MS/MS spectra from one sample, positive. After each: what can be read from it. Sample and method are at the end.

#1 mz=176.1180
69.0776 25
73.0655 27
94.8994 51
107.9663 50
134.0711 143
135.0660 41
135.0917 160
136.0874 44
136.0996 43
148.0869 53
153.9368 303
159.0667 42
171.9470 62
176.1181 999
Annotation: Tentative composition C10H14N3+. RT 622 s.

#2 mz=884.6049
80.9506 43
319.2574 53
347.0967 98 C14H19O10+
356.0977 56 C15H18NO9+
365.1047 106 C12H22NaO11+
632.0796 61
672.7410 63
722.5513 82 C40H77NNaO8+
725.5242 60
884.6078 999 precursor
Annotation: Ion C46H87NNaO13+, likely [M+Na]+ of C46H87NO13; structure open. Likely class: Sphingolipids. RT 624 s.

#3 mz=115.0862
55.0546 31
56.0499 291 C3H6N+ loss of C2H5NO
57.0338 34
58.0655 232 C3H8N+ loss of C2H3NO
59.0608 494 C2H7N2+ loss of C3H4O
60.0447 37
70.0653 260 C4H8N+ loss of CH3NO
72.0809 268 C4H10N+ loss of HNCO
73.0762 999 C3H9N2+ loss of C2H2O
74.0603 138 C3H8NO+ loss of C2H3N
74.0966 109
91.0005 16
96.0808 16
115.0863 133 precursor
Annotation: Ion C5H11N2O+, likely [M+H]+ of C5H10N2O; structure open. RT 625 s.
Candidates for C5H10N2O [M+H]+, with the chance of each: N-(1-aminopropylidene)acetamide, CCC(N)=NC(C)=O: 0.06; N-ethanimidoyl-N-methylacetamide, CC(=N)N(C)C(C)=O: 0.05; other: 0.89

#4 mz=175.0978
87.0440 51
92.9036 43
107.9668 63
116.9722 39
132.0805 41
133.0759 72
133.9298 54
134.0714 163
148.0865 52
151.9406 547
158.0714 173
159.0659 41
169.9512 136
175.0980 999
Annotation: The ion is C9H11N4+. A better scan would help confirm this. RT 625 s.

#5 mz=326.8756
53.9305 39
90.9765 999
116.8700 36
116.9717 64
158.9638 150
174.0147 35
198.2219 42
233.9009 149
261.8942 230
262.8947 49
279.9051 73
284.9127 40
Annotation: Reads as inorganic or metal-containing ion. RT 626 s.

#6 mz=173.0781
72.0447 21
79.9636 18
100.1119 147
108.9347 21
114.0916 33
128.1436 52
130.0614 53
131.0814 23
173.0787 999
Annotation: No formula scored well. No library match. RT 626 s.

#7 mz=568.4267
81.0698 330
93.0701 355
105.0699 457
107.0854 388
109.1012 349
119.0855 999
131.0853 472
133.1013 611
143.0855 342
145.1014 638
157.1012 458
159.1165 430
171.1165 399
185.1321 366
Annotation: Formula candidates: C36H59NO2P+ (score 0.16, explains 100%). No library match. RT 628 s.

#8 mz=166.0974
59.0608 67 C2H7N2+
83.0604 255 C4H7N2+ loss of C4H5NO
84.0442 30
102.9560 44
107.0603 80 C6H7N2+ loss of C2H5NO
116.9716 29
124.0869 999 C6H10N3+ loss of C2H2O
125.0708 112 C6H9N2O+ loss of C2H3N
125.0819 320
125.9717 39
148.0868 214 C8H10N3+ loss of H2O
149.0707 62 C8H9N2O+ loss of NH3
149.0821 74
166.0971 608 precursor
Annotation: Ion C8H12N3O+, likely [M+H]+ of C8H11N3O; structure open. RT 629 s.
Candidates for C8H11N3O [M+H]+, with the chance of each: N-(2,5-dimethylpyrimidin-4-yl)acetamide, CC(=O)Nc1nc(C)ncc1C (in silico): 0.09; CC(=O)Nc1cnc(C)nc1C (in silico): 0.04; CC(=O)Nc1nc(C)cnc1C (in silico): 0.04; other: 0.83

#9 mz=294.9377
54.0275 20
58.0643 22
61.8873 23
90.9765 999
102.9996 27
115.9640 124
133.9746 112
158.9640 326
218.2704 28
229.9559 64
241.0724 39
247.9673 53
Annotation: Reads as inorganic or metal-containing ion. RT 631 s.

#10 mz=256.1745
89.0595 999 C4H9O2+
133.0856 592 C6H13O3+
194.8463 63
239.1496 468 C10H23O6+ loss of NH3
Annotation: [M+NH4]+ of C10H22O6; probably pentaethylene glycol, OCCOCCOCCOCCOCCO or a near isomer. Likely class: Organooxygen compounds. RT 631 s.
Candidates for C10H22O6 [M+NH4]+, with the chance of each: pentaethylene glycol, OCCOCCOCCOCCOCCO: 0.45; other: 0.55

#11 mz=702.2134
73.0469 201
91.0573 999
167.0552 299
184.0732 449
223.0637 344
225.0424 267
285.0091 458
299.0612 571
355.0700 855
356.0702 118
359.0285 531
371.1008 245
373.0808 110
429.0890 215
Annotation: Reads as siloxane background ion. RT 633 s.

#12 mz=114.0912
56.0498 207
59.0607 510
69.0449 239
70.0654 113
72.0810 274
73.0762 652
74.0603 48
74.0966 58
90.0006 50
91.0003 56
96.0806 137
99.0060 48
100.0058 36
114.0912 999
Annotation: Ion C6H12NO+, likely [M+H]+ of C6H11NO; structure open. RT 634 s.

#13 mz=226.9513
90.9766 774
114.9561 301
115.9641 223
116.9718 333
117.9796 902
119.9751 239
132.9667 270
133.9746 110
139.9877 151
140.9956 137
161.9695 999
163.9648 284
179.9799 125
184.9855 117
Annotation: Reads as inorganic or metal-containing ion. RT 635 s.

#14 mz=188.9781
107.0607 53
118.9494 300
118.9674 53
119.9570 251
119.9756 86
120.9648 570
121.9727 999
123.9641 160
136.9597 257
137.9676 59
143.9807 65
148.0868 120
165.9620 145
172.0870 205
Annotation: Reads as inorganic or metal-containing ion. RT 636 s.

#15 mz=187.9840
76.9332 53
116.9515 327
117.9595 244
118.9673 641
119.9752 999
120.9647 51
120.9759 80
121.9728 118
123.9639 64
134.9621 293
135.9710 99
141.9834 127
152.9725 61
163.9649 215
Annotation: Reads as inorganic or metal-containing ion. RT 637 s.

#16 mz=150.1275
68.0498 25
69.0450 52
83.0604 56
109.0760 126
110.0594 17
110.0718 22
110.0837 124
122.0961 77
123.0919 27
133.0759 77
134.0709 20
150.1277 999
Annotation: The ion is C10H16N+. RT 637 s.

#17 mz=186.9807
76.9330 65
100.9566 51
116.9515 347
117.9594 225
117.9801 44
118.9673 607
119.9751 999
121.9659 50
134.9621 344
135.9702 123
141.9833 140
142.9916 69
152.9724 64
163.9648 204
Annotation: Reads as inorganic or metal-containing ion. RT 639 s.

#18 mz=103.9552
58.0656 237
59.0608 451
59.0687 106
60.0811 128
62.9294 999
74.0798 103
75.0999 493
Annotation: No formula scored well. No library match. RT 640 s.

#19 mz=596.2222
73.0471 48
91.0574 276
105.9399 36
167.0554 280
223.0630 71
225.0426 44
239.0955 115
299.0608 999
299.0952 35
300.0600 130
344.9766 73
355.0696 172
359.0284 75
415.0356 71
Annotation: Reads as siloxane background ion. RT 642 s.

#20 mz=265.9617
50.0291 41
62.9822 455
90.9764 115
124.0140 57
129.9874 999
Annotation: Reads as inorganic or metal-containing ion. RT 643 s.

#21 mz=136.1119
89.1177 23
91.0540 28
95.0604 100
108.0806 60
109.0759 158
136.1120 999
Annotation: The ion is C9H14N+. RT 646 s.

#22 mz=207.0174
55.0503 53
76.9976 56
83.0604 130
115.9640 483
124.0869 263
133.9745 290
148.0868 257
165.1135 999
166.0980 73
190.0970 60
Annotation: No formula scored well. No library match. RT 648 s.

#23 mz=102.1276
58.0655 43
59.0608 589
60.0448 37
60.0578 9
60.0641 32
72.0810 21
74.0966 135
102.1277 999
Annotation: Ion C6H16N+, likely [M+H]+ of C6H15N; structure open. RT 649 s.

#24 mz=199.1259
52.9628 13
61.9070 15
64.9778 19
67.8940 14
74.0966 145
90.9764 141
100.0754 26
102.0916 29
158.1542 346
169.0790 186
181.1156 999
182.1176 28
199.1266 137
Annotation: Neutral losses: H2O to 181.1156. No formula scored well. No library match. RT 651 s.

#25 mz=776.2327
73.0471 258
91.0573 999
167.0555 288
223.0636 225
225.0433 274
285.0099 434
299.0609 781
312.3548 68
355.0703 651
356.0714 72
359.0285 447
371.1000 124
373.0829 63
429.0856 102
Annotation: Reads as siloxane background ion. RT 652 s.

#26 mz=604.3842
87.0440 387 C4H7O2+
97.8537 36
121.0648 85 C8H9O+
157.9043 33
160.8731 39
163.0754 171 C10H11O2+
177.1274 999 C12H17O+ from *Cc1cc(C)c(O)c(C(C)(C)C)c1
187.0146 44
190.7780 32
207.1014 506 C12H15O3+
263.1633 520 C16H23O3+ from *CCOC(=O)CCc1cc(C)c(O)c(C(C)(C)C)c1
330.0573 40
395.3954 40
Annotation: [M+NH4]+ of C34H50O8, probably Cc1cc(CCC(=O)OCCOCCOCCOC(=O)CCc2cc(C)c(O)c(C(C)(C)C)c2)cc(C(C)(C)C)c1O. Likely class: Benzene and substituted derivatives. RT 653 s.
Candidates for C34H50O8 [M+NH4]+, with the chance of each: Cc1cc(CCC(=O)OCCOCCOCCOC(=O)CCc2cc(C)c(O)c(C(C)(C)C)c2)cc(C(C)(C)C)c1O: 0.84; other: 0.16

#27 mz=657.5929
91.0541 44 C7H7+
91.9289 58
95.0852 47 C7H11+
105.0698 999 C8H9+
117.0698 79 C9H9+
122.0960 70 C8H12N+
131.0859 281 C10H11+
145.1009 51 C11H13+
355.3003 51 C25H39O+
358.3105 943 C24H40NO+
359.3130 94
375.3365 270 C24H43N2O+
384.3261 559 C26H42NO+
401.3518 199 C26H45N2O+
Annotation: Tentative composition C42H77N2O3+. RT 657 s.

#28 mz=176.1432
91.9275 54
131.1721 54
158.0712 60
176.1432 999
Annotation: Tentative composition C12H18N+. RT 659 s.

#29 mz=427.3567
57.0702 38
69.0702 174 C5H9+
83.0856 76 C6H11+
95.0859 33
97.1014 74 C7H13+
149.0957 36
163.1119 26
164.0831 142 C10H12O2+•
165.0910 999 C10H13O2+
177.0911 30
191.1068 35
203.1075 38
205.1226 110 C13H17O2+
427.3565 31 precursor
Annotation: Ion C29H47O2+, likely [M+H]+ of C29H46O2; structure open. Likely class: Prenol lipids. RT 659 s.
Candidates for C29H46O2 [M+H]+, with the chance of each: CC(C)=CCCC(C)=CCCC(C)CCCC1(C)CCc2c(C)c(O)c(C)c(C)c2O1: 0.49; other: 0.51

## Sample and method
Source: Homo sapiens
Acquired on: Q Exactive
Material: serum (NIST SRM 1950)
Extract: 80% ethanol
Dose: dilution factor 0.5
Method: C18 Polar column, Q Exactive, LC-MS/MS
Data set: NIST 1950 Serum SRM serial dilution analyzed with Feature Based Molecular Networking
Keywords: Benchmark
Accession: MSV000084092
